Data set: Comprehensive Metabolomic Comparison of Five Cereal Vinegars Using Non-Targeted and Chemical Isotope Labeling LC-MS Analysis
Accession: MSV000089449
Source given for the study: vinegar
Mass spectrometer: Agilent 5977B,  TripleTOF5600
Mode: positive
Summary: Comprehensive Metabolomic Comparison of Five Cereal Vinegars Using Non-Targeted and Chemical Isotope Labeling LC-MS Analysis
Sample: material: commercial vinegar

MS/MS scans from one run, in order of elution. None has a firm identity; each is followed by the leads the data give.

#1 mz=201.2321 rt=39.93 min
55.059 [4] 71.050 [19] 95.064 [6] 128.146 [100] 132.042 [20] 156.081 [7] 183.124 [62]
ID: Likely formula C12H28N2 ([M+H]+, ion C12H29N2+). Some main peaks are unassigned, so the spectrum may be mixed.

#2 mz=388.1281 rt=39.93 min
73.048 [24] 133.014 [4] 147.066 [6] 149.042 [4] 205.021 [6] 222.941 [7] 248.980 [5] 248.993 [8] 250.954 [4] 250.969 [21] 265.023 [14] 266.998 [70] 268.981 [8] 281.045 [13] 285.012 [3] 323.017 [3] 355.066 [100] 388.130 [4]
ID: Reads as siloxane background ion.

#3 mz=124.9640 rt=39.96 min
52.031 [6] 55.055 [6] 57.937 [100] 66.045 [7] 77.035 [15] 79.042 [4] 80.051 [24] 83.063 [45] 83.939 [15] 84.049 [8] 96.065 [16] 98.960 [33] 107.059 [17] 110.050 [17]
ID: Reads as inorganic or metal-containing ion.

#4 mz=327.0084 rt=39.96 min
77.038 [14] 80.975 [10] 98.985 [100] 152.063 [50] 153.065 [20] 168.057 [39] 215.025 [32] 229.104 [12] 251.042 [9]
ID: Tentative composition C9H19Cl3O4P+. A better scan would help confirm this.

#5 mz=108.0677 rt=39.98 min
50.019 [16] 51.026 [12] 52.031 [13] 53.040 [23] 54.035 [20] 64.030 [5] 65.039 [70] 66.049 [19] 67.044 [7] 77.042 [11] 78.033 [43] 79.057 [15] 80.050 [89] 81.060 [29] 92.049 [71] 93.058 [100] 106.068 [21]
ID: By mass alone: 80.050 C5H6N+, 65.039 C5H5+, 54.035 C3H4N+. No confident formula. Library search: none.

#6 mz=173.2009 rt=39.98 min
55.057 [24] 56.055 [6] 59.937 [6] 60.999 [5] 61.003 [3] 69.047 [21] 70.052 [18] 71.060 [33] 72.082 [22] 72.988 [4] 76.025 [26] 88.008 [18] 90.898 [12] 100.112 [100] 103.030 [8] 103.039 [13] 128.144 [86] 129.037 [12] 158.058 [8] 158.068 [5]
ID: The ion is C10H25N2+. A better scan would help confirm this.

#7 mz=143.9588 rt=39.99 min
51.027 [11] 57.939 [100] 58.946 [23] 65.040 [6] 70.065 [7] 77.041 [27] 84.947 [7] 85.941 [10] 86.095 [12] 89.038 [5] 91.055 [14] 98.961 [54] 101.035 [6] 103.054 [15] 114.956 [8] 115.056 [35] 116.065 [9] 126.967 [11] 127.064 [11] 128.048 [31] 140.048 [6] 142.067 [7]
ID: Reads as inorganic or metal-containing ion. A better scan would help confirm this.

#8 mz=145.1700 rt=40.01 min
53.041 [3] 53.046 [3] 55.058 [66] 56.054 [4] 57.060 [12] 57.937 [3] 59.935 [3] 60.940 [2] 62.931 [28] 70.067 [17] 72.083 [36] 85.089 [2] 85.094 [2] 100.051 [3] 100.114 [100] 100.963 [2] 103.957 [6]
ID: Likely formula C8H20N2 ([M+H]+, ion C8H21N2+). Some main peaks are unassigned, so the spectrum may be mixed.

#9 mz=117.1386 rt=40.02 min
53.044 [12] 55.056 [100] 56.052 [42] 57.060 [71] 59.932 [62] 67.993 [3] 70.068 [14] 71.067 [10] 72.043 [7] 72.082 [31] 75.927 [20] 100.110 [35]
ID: Likely formula C6H16N2 ([M+H]+, ion C6H17N2+). Some main peaks are unassigned, so the spectrum may be mixed.

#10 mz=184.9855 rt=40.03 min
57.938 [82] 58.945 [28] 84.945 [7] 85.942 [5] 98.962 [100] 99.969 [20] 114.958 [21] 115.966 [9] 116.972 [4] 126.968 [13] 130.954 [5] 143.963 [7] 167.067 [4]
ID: Reads as inorganic or metal-containing ion.

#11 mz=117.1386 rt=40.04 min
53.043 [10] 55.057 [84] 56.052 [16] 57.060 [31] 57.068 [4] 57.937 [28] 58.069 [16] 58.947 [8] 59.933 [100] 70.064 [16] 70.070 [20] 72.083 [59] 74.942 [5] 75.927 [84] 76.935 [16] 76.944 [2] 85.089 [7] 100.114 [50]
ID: Likely formula C6H16N2 ([M+H]+, ion C6H17N2+). Some main peaks are unassigned, so the spectrum may be mixed.

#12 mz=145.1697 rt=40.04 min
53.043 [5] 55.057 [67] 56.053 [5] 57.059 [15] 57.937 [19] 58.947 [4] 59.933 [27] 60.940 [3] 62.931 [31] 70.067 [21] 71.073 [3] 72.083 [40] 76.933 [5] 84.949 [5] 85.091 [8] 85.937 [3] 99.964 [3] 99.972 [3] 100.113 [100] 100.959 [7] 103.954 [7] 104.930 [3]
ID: Likely formula C8H20N2 ([M+H]+, ion C8H21N2+). Some main peaks are unassigned, so the spectrum may be mixed.

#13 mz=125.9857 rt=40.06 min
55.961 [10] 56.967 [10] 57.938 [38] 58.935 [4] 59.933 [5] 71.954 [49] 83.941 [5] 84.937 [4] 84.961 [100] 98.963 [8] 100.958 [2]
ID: Reads as inorganic or metal-containing ion.

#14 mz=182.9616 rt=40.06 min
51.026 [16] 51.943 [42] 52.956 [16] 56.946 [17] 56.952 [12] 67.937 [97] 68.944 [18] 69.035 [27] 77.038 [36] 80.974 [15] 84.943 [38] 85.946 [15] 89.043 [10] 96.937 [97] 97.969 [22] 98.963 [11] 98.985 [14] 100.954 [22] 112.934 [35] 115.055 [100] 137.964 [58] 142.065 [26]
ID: Reads as inorganic or metal-containing ion. A better scan would help confirm this.

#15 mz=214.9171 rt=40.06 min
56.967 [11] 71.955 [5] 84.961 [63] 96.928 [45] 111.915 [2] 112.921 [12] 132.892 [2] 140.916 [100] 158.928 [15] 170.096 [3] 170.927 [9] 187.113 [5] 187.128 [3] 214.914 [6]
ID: Reads as inorganic or metal-containing ion.

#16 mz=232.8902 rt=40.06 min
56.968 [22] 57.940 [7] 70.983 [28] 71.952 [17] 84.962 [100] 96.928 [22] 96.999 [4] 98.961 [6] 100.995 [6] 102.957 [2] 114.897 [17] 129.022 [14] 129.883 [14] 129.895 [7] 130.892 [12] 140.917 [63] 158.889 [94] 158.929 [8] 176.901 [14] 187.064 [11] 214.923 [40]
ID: Reads as inorganic or metal-containing ion.

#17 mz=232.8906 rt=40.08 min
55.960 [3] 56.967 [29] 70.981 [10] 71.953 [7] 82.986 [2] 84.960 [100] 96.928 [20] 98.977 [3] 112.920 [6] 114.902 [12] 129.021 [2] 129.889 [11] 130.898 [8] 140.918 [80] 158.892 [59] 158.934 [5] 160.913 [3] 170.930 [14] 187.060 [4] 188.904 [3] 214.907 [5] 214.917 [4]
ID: Reads as inorganic or metal-containing ion.

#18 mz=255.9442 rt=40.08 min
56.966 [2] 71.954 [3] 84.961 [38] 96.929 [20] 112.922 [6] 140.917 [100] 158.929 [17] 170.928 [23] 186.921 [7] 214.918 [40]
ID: Reads as inorganic or metal-containing ion.

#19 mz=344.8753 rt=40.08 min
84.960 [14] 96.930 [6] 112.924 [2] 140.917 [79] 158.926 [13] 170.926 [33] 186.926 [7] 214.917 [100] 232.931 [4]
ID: Reads as inorganic or metal-containing ion.

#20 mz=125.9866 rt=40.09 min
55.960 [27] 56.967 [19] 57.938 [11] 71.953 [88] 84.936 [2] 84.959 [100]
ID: Reads as inorganic or metal-containing ion.

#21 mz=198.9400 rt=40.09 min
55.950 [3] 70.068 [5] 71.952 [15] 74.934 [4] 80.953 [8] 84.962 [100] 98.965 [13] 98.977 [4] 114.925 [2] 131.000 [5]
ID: Reads as inorganic or metal-containing ion. A better scan would help confirm this.

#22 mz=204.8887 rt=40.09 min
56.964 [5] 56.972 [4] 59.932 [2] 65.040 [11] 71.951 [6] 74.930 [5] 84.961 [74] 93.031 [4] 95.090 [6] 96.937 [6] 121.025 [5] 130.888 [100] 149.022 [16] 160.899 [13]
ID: Reads as inorganic or metal-containing ion.
